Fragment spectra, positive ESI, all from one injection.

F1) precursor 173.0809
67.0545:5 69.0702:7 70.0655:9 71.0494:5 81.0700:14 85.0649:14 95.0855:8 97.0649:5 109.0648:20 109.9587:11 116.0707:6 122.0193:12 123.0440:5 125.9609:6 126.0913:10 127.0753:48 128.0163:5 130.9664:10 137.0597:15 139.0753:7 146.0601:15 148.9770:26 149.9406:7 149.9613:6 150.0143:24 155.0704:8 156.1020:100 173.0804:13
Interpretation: C8H13O4+; most likely C8H12O4 as [M+H]+. No structure assigned. Much of the strong signal is not assigned to this ion. RT 1.1 min.

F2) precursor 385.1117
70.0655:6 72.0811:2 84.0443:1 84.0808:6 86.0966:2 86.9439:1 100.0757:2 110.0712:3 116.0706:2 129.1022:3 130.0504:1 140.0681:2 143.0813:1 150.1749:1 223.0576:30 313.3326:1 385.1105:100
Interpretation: Ranked ion formulas (unconfirmed): C11H22N4O9P+ (score 0.25, explains 82%). Neutral losses: C6H10O5 to 223.0576. Low-mass fragments fit 116.0706 C5H10NO2+, 86.0966 C5H12N+, 84.0808 C5H10N+, 72.0811 C4H10N+, 70.0655 C4H8N+. Possible markers: 84.0808 (lysine or pipecolate immonium), 70.0655 (proline immonium). RT 1.1 min.

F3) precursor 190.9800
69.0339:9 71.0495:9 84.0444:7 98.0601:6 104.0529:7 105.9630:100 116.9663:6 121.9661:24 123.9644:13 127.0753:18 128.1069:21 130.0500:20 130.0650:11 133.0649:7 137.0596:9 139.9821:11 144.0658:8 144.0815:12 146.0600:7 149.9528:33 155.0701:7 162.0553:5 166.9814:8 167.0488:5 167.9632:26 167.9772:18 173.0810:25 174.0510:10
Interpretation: Likely inorganic or metal-containing ion. This scan alone may not settle the call. (p = 0.78). RT 1.1 min.

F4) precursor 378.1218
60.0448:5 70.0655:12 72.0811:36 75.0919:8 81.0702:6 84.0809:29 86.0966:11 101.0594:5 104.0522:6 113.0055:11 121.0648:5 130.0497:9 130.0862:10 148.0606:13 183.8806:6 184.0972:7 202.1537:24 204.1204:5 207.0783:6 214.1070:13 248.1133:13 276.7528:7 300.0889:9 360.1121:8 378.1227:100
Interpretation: Neutral losses: H2O to 360.1121. Low-mass fragments fit 130.0497 C5H8NO3+, 86.0966 C5H12N+, 84.0809 C5H10N+, 81.0702 C6H9+, 75.0919 C3H11N2+, 72.0811 C4H10N+, 70.0655 C4H8N+, 60.0448 C2H6NO+. Possible markers: 86.0966 (leucine or isoleucine immonium), 84.0809 (lysine or pipecolate immonium), 70.0655 (proline immonium). RT 1.2 min.

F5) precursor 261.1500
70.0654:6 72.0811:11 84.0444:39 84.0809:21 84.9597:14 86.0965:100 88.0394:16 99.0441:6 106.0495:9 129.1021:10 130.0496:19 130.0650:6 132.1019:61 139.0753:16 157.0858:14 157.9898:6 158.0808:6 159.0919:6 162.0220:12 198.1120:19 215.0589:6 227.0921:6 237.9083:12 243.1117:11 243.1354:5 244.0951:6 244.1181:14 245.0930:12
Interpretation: Low-mass fragments fit 72.0811 C4H10N+. RT 1.2 min.

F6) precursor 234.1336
72.0446:7[C3H6NO+ loss of C7H14O4] 72.0811:3 81.0701:9[C6H9+ loss of C4H11NO5] 83.0857:5[C6H11+ loss of C4H9NO5] 90.0550:100[C3H8NO2+ loss of C7H12O3] 91.0586:4 98.0237:6[C4H4NO2+ loss of C6H16O3] 99.0804:8[C6H11O+ loss of C4H9NO4] 109.0648:15[C7H9O+ loss of C3H11NO4] 116.0342:13[C4H6NO3+ loss of C6H14O2] 138.0913:13[C8H12NO+ loss of C2H8O4] 139.0751:4 147.0439:10 155.0705:3 156.1024:5[C8H14NO2+ loss of C2H6O3] 179.1071:4 198.1123:32[C10H16NO3+ loss of 2 H2O] 199.1159:4 216.1232:22[C10H18NO4+ loss of H2O] 217.1067:5[C10H17O5+ loss of NH3] 217.1264:4 217.1958:3 234.1335:36[C10H20NO5+ precursor]
Interpretation: C10H20NO5+; most likely C10H19NO5 as [M+H]+. No structure assigned. (p = 0.97). RT 1.2 min.
Structure candidates for C10H19NO5 [M+H]+, most likely first: CC(O)C(C)(C)C(O)C(=O)NCCC(=O)O 0.22; CC(C)(CCO)C(O)C(=O)NCCC(=O)O 0.09; none of these 0.69

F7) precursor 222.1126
58.0656:31[C3H8N+ loss of C9H8O3] 59.0735:5 84.0809:7[C5H10N+ loss of C7H6O3] 90.9767:7 91.0539:11[C7H7+ loss of C5H9NO3] 107.0490:10[C7H7O+ loss of C5H9NO2] 111.0803:6[C7H11O+ loss of C5H5NO2] 119.0492:38[C8H7O+ loss of C4H9NO2] 119.0853:6[C9H11+ loss of C3H5NO3] 121.0647:8[C8H9O+ loss of C4H7NO2] 122.0963:7[C8H12N+ loss of C4H4O3] 131.0852:5[C10H11+ loss of C2H5NO3] 135.0438:11[C8H7O2+ loss of C4H9NO] 147.0806:7[C10H11O+ loss of C2H5NO2] 149.0234:31[C8H5O3+ loss of C4H11N] 158.0603:6[C10H8NO+ loss of C2H8O2] 161.0958:5[C11H13O+ loss of CH3NO2] 163.0390:21[C9H7O3+ loss of C3H9N] 163.0755:8[C10H11O2+ loss of C2H5NO] 163.1232:5 165.0911:6[C10H13O2+ loss of C2H3NO] 176.9811:6 177.0549:11[C10H9O3+ loss of C2H7N] 177.0912:11[C11H13O2+ loss of CH3NO] 178.1225:39[C11H16NO+ loss of CO2] 199.9966:6 205.0942:7 222.1128:100[C12H16NO3+ precursor]
Interpretation: C12H16NO3+; most likely C12H15NO3 as [M+H]+. No structure assigned. (p = 0.82). RT 1.2 min.

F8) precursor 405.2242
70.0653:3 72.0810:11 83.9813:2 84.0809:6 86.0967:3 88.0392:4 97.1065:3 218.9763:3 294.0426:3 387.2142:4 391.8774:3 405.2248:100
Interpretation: Ranked ion formulas (unconfirmed): C18H33N2O8+ (score 0.29, explains 62%). Neutral losses: H2O to 387.2142. Low-mass fragments fit 88.0392 C3H6NO2+, 86.0967 C5H12N+, 84.0809 C5H10N+, 72.0810 C4H10N+, 70.0653 C4H8N+. Possible markers: 86.0967 (leucine or isoleucine immonium), 84.0809 (lysine or pipecolate immonium), 70.0653 (proline immonium). RT 1.2 min.

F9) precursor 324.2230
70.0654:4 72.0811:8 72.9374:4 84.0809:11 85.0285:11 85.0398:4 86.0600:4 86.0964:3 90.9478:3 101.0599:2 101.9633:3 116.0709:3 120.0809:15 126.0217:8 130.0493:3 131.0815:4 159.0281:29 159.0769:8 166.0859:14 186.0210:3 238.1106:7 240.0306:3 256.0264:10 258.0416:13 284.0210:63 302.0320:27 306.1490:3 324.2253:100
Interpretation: Low-mass fragments fit 120.0809 C8H10N+, 86.0964 C5H12N+, 86.0600 C4H8NO+, 85.0398 C3H5N2O+, 85.0285 C4H5O2+, 84.0809 C5H10N+, 72.0811 C4H10N+, 70.0654 C4H8N+. Possible markers: 120.0809 (phenylalanine immonium), 84.0809 (lysine or pipecolate immonium). RT 1.2 min.

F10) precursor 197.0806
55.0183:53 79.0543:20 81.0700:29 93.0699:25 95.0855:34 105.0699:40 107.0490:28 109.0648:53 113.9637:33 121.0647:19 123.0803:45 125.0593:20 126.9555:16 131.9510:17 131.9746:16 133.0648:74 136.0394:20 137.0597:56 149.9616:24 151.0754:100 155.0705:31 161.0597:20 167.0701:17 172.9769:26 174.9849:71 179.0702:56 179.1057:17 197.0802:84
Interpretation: Neutral losses: H2O to 179.0702, CH2O2 to 151.0754, C2H4O2 to 137.0597, CH2O2 + H2O to 133.0648. Low-mass fragments fit 105.0699 C8H9+, 95.0855 C7H11+, 93.0699 C7H9+, 81.0700 C6H9+, 79.0543 C6H7+, 55.0183 C3H3O+. RT 1.2 min.

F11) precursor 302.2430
72.0811:53[C4H10N+] 84.0808:4 86.0965:8[C5H12N+] 98.0965:26[C6H12N+] 115.1229:5[C6H15N2+ loss of C9H17NO3] 116.0706:3 116.1070:100[C6H14NO+ loss of C9H18N2O2] 117.1103:6 129.1021:4 133.1335:95[C6H17N2O+ loss of C9H15NO2] 134.1372:6 142.1227:33[C8H16NO+ loss of C7H16N2O2] 170.1176:12[C9H16NO2+ loss of C6H16N2O] 284.0212:3 284.2330:5[C15H30N3O2+ loss of H2O] 302.2431:68[C15H32N3O3+ precursor]
Interpretation: C15H32N3O3+; most likely C15H31N3O3 as [M+H]+. No structure assigned. Class: Carboxylic acids and derivatives. (p = 0.85). RT 1.2 min.

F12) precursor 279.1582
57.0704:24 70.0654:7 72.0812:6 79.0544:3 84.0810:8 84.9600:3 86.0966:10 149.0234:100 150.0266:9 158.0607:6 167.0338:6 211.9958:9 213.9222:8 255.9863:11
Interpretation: Low-mass fragments fit 86.0966 C5H12N+, 84.0810 C5H10N+, 72.0812 C4H10N+, 70.0654 C4H8N+, 57.0704 C4H9+. RT 1.2 min.

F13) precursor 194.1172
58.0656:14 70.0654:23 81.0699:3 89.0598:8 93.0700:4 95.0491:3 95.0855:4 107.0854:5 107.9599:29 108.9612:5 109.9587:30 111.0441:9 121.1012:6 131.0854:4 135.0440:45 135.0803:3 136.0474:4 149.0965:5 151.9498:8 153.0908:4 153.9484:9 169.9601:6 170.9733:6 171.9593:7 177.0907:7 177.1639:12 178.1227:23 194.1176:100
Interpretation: C11H16NO2+; most likely C11H15NO2 as [M+H]+. No structure assigned. RT 1.3 min.

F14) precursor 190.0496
105.9630:33 121.9661:11 130.0499:7 139.9820:4 149.9528:10 162.0550:98[C9H8NO2+ loss of CO] 163.0586:11 167.9634:7 167.9773:7 190.0499:100[C10H8NO3+ precursor]
Interpretation: [M+H]+ of C10H7NO3, probably Kynurenic acid, O=C(O)c1cc(=O)c2ccccc2[nH]1. Class: Quinolines and derivatives. This scan alone may not settle the call. (p = 0.76). RT 1.4 min.
Structure candidates for C10H7NO3 [M+H]+, most likely first: Kynurenic acid, O=C(O)c1cc(=O)c2ccccc2[nH]1 0.76; none of these 0.24

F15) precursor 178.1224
55.9349:4 58.0656:18[C3H8N+ loss of C8H8O] 59.0496:3[C3H7O+ loss of C8H9N] 71.0860:2[C5H11+ loss of C6H5NO] 88.9685:3 91.0542:9[C7H7+ loss of C4H9NO] 95.0856:2[C7H11+ loss of C4H5NO] 105.0336:2 105.0699:2[C8H9+ loss of C3H7NO] 107.0854:2 107.9505:2 109.0761:8 113.9637:3 119.0492:40[C8H7O+ loss of C3H9N] 120.0524:4 123.0916:2 125.9610:2 128.9508:17 131.0856:2[C10H11+ loss of CH5NO] 133.0647:3[C9H9O+ loss of C2H7N] 135.9454:7 146.9613:11 149.0233:3 153.9558:4 155.9748:4 158.9616:3 159.0804:2 178.1227:100[C11H16NO+ precursor]
Interpretation: [M]+ of C11H16NO; best candidate, uncertain: trimethyl(phenacyl)azanium, C[N+](C)(C)CC(=O)c1ccccc1. (p = 0.60). RT 1.4 min.
Structure candidates for C11H16NO [M]+, most likely first: trimethyl(phenacyl)azanium, C[N+](C)(C)CC(=O)c1ccccc1 0.60; none of these 0.40

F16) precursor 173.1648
99.0805:5[C6H11O+ loss of C3H10N2] 146.0600:11 148.9770:6 150.0142:4 156.1022:38 156.1384:100[C9H18NO+ loss of NH3] 157.1418:11 173.1649:4[C9H21N2O+ precursor]
Interpretation: C9H21N2O+; most likely C9H20N2O as [M+H]+. No structure assigned. (p = 0.86). RT 1.4 min.
Structure candidates for C9H20N2O [M+H]+, most likely first: N-(3-aminopropyl)hexanamide, CCCCCC(=O)NCCCN (in silico) 0.13; N-(3-aminopropyl)-2,3-dimethylbutanamide, CC(C)C(C)C(=O)NCCCN 0.05; N-(3-aminopropyl)-3-methylpentanamide, CCC(C)CC(=O)NCCCN 0.03; none of these 0.79

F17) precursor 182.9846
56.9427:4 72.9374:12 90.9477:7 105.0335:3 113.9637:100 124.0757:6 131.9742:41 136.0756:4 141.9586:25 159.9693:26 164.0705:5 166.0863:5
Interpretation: Likely inorganic or metal-containing ion. (p = 0.80). RT 1.4 min.

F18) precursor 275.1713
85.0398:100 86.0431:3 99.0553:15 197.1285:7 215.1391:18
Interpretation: Ranked ion formulas (unconfirmed): C11H23N4O4+ (score 0.57, explains 85%). Top candidate: [M+H]+ of C11H22N4O4. Assuming C11H23N4O4+: assigned ions: 215.1391 C10H19N2O3+, 197.1285 C10H17N2O2+, 99.0553 C4H7N2O+, 85.0398 C3H5N2O+. RT 1.4 min.

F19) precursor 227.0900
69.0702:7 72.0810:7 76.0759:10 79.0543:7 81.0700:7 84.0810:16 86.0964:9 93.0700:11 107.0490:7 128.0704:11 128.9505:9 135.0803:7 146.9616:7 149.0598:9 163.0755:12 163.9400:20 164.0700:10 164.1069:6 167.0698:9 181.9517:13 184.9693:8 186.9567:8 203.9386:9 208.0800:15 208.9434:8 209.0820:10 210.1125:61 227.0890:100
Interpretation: Neutral losses: C2H4O2 to 167.0698. Low-mass fragments fit 93.0700 C7H9+, 84.0810 C5H10N+, 81.0700 C6H9+, 79.0543 C6H7+, 76.0759 C3H10NO+, 72.0810 C4H10N+, 69.0702 C5H9+. Possible markers: 84.0810 (lysine or pipecolate immonium). RT 1.4 min.

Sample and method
Source: Rattus norvegicus
MS platform: Q Exactive
Material: feces
Project: ONR RatStudy
MassIVE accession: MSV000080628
